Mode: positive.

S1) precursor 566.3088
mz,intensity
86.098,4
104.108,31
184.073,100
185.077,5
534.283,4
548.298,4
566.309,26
Ion formula probably C26H49NO10P+. Estimated probability 0.63. RT 314 s.
Assigned peaks: 104.108: C5H14NO+; 184.073: C5H15NO4P+; 534.283: C25H45NO9P+ (CH4O lost); 548.298: C26H47NO9P+ (H2O lost); 566.309: C26H49NO10P+ precursor

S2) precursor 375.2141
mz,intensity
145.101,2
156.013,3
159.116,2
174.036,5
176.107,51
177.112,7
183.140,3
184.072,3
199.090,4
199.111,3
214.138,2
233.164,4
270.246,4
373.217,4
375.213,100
Ion formula C20H32NaO5+; adduct and structure open. A better scan would help confirm this. RT 314 s.

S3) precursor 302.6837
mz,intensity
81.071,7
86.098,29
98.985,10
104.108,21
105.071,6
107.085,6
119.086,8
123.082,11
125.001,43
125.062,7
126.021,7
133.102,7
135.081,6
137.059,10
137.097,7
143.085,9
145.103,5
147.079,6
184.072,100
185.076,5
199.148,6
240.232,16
No annotation. RT 323 s.

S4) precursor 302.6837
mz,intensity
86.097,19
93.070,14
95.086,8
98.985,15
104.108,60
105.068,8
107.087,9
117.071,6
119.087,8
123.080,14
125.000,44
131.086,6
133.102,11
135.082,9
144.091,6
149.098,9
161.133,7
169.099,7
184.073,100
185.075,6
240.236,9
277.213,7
By mass alone: 95.086 C7H11+, 93.070 C7H9+. RT 324 s.

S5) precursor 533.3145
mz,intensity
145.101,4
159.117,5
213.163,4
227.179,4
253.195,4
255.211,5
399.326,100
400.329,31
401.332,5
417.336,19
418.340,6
Ion formula C27H49O8S+; adduct and structure open. RT 330 s.

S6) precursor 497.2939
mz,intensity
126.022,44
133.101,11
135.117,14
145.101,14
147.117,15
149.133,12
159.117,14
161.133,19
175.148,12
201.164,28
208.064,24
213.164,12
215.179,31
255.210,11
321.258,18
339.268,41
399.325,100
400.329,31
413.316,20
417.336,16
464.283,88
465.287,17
5b-Cyprinol sulfate, CC(CCCC(CO)COS(=O)(=O)O)C1CCC2C3C(O)CC4CC(O)CCC4(C)C3CC(O)C12C or a close isomer (C27H48O8S, [M+H-2H2O]+). RT 331 s.

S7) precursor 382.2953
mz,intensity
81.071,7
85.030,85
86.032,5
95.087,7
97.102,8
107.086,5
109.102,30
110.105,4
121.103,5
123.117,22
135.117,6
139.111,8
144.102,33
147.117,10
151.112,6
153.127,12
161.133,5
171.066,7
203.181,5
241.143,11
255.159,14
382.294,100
Ion formula C22H40NO4+; adduct and structure open. Estimated probability 1.00. RT 335 s.
Assigned peaks: 81.071: C6H9+; 97.102: C7H13+; 107.086: C8H11+; 109.102: C8H13+; 123.117: C9H15+; 135.117: C10H15+; 139.111: C9H15O+; 144.102: C7H14NO2+; 147.117: C11H15+; 151.112: C10H15O+; 153.127: C10H17O+; 161.133: C12H17+; 171.066: C8H11O4+; 203.181: C15H23+; 241.143: C13H21O4+; 382.294: C22H40NO4+ precursor

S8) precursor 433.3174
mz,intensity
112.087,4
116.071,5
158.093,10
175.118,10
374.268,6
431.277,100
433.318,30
Ion formula C24H41N4O3+; adduct and structure open. A better scan would help confirm this. Much of the strong signal is not assigned to this ion. RT 337 s.

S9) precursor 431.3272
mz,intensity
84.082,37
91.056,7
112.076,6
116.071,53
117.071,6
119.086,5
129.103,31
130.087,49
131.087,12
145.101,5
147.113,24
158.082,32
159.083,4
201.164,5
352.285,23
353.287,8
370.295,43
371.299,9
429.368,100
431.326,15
Ion formula probably C26H43N2O3+. Estimated probability 0.76. RT 342 s.
Assigned peaks: 112.076: C6H10NO+; 116.071: C5H10NO2+; 119.086: C9H11+; 129.103: C6H13N2O+; 130.087: C6H12NO2+; 145.101: C11H13+; 147.113: C6H15N2O2+; 158.082: C7H12NO3+; 201.164: C15H21+; 352.285: C21H38NO3+ (C5H5N lost); 431.326: C26H43N2O3+ precursor

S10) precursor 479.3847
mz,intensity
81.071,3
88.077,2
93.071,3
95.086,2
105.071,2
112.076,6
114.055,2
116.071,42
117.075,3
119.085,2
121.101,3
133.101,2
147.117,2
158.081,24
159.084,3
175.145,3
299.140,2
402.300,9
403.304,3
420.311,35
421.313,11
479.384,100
Ion formula probably C28H51N2O4+. Estimated probability 0.88. RT 348 s.
Assigned peaks: 95.086: C7H11+; 105.071: C8H9+; 112.076: C6H10NO+; 114.055: C5H8NO2+; 116.071: C5H10NO2+; 119.085: C9H11+; 121.101: C9H13+; 133.101: C10H13+; 147.117: C11H15+; 158.081: C7H12NO3+; 175.145: C8H19N2O2+; 420.311: C25H42NO4+ (C3H9N lost); 479.384: C28H51N2O4+ precursor

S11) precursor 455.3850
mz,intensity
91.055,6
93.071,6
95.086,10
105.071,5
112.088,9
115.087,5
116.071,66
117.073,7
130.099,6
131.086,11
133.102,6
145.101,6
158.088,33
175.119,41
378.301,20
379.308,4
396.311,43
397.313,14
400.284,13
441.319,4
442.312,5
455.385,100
Ion formula C26H51N2O4+; adduct and structure open. Likely class: Carboxylic acids and derivatives. A better scan would help confirm this. Estimated probability 0.92. RT 350 s.
Assigned peaks: 91.055: C7H7+; 93.071: C7H9+; 95.086: C7H11+; 105.071: C8H9+; 115.087: C5H11N2O+; 116.071: C5H10NO2+; 131.086: C10H11+; 133.102: C10H13+; 145.101: C11H13+; 378.301: C23H40NO3+ (C3H11NO lost); 396.311: C23H42NO4+ (C3H9N lost); 455.385: C26H51N2O4+ precursor

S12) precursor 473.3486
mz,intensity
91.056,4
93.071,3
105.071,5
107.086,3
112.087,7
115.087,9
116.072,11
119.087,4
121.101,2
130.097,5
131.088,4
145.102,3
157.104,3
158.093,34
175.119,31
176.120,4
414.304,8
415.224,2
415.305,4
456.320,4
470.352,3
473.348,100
Likely formula C27H44N4O3 ([M+H]+, ion C27H45N4O3+). Estimated probability 0.75. RT 355 s.
Assigned peaks: 93.071: C7H9+; 105.071: C8H9+; 107.086: C8H11+; 112.087: C5H10N3+; 115.087: C5H11N2O+; 121.101: C9H13+; 130.097: C5H12N3O+; 145.102: C11H13+; 158.093: C6H12N3O2+; 175.119: C6H15N4O2+; 473.348: C27H45N4O3+ precursor

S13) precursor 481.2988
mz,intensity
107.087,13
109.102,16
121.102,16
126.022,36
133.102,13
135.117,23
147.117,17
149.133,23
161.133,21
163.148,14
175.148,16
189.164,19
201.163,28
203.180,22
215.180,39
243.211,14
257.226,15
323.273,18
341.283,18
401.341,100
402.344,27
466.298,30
Likely formula C27H48O7S ([M+H-2H2O]+, ion C27H45O5S+). Likely class: Steroids and steroid derivatives. Estimated probability 0.80. RT 362 s.
Assigned peaks: 107.087: C8H11+; 109.102: C8H13+; 121.102: C9H13+; 133.102: C10H13+; 135.117: C10H15+; 147.117: C11H15+; 149.133: C11H17+; 161.133: C12H17+; 163.148: C12H19+; 175.148: C13H19+; 189.164: C14H21+; 201.163: C15H21+; 203.180: C15H23+; 215.180: C16H23+; 243.211: C18H27+; 401.341: C27H45O2+ (SO3 lost)

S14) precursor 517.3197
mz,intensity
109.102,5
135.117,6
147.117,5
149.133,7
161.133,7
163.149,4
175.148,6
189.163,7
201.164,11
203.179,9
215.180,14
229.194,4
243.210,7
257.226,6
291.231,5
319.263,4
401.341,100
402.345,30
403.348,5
Likely formula C27H48O7S ([M+H]+, ion C27H49O7S+). RT 363 s.

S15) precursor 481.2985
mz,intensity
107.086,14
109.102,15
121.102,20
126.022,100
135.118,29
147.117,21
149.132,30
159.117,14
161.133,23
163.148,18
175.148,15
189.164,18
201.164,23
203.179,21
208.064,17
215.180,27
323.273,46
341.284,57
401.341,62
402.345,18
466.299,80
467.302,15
Ion formula probably C27H45O5S+. This ion alone may not settle the call. Estimated probability 0.63. RT 364 s.
Assigned peaks: 107.086: C8H11+; 109.102: C8H13+; 121.102: C9H13+; 135.118: C10H15+; 147.117: C11H15+; 149.132: C11H17+; 159.117: C12H15+; 161.133: C12H17+; 163.148: C12H19+; 175.148: C13H19+; 189.164: C14H21+; 201.164: C15H21+; 203.179: C15H23+; 215.180: C16H23+; 323.273: C24H35+; 341.284: C24H37O+; 401.341: C27H45O2+ (SO3 lost)

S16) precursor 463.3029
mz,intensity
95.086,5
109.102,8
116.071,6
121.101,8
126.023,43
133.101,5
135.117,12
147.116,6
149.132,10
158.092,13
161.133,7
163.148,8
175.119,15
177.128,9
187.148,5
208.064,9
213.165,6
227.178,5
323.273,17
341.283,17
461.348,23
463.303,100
By mass alone: 161.133 C12H17+, 158.092 C6H12N3O2+, 149.132 C11H17+, 135.117 C10H15+, 133.101 C10H13+, 121.101 C9H13+. RT 366 s.

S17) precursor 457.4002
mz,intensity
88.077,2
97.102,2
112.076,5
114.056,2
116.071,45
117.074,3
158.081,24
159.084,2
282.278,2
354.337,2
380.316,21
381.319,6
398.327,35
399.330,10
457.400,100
Neutral losses: C3H9N to 398.327. Formula candidates: C26H53N2O4+ (66% of fragment height). Top candidate: [M+H]+ of C26H52N2O4. If C26H53N2O4+: peaks explained: 398.327 C23H44NO4+, 380.316 C23H42NO3+, 354.337 C22H44NO2+, 158.081 C7H12NO3+, 116.071 C5H10NO2+, 114.056 C5H8NO2+, 112.076 C6H10NO+, 97.102 C7H13+. RT 367 s.

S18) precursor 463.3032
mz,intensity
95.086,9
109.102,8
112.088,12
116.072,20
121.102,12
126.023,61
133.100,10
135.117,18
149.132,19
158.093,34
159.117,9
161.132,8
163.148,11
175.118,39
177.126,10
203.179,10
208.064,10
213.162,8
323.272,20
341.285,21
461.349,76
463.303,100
By mass alone: 163.148 C12H19+, 161.132 C12H17+, 159.117 C12H15+, 158.093 C6H12N3O2+, 149.132 C11H17+, 135.117 C10H15+, 121.102 C9H13+, 109.102 C8H13+. RT 367 s.

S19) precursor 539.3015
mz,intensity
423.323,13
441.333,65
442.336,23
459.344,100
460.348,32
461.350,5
Likely formula C27H48O7S ([M+Na]+, ion C27H48NaO7S+). RT 369 s.

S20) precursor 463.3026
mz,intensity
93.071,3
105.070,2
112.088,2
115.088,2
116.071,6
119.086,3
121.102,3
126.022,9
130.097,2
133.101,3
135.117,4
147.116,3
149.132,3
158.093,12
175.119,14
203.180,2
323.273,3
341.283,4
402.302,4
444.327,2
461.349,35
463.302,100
By mass alone: 158.093 C6H12N3O2+, 135.117 C10H15+, 133.101 C10H13+, 121.102 C9H13+, 119.086 C9H11+, 116.071 C5H10NO2+, 105.070 C8H9+. RT 370 s.

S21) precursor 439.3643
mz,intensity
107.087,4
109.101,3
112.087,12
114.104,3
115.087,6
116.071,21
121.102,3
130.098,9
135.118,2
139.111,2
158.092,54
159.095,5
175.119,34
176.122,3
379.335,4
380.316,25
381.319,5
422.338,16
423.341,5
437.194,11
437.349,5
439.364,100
Probably FA 18:1 amide of arginine, C24H46N4O3, as [M+H]+. Estimated probability 0.85. RT 372 s.
Assigned peaks: 109.101: C8H13+; 112.087: C5H10N3+; 115.087: C5H11N2O+; 116.071: C5H10NO2+; 121.102: C9H13+; 130.098: C5H12N3O+; 139.111: C9H15O+; 158.092: C6H12N3O2+; 175.119: C6H15N4O2+; 380.316: C23H42NO3+ (CH5N3 lost); 422.338: C24H44N3O3+ (NH3 lost); 439.364: C24H47N4O3+ precursor

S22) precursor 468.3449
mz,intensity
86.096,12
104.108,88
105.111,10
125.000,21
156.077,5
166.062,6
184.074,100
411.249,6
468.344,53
Probably LPC O-15:0, C23H50NO6P, as [M+H]+. Estimated probability 0.79. RT 384 s.
Assigned peaks: 86.096: C5H12N+; 104.108: C5H14NO+; 125.000: C2H6O4P+; 166.062: C5H13NO3P+; 184.074: C5H15NO4P+; 468.344: C23H51NO6P+ precursor

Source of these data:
Organism: Kyphosus cinerascens
MS platform: maXis
Preparation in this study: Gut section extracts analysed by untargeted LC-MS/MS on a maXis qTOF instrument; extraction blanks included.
Setting: wild-caught
Material: gut (foregut or midgut)
Treatment: wild diet
Project: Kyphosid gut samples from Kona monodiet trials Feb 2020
Keywords: fish, seaweed, digestion, metabolomics
Accession: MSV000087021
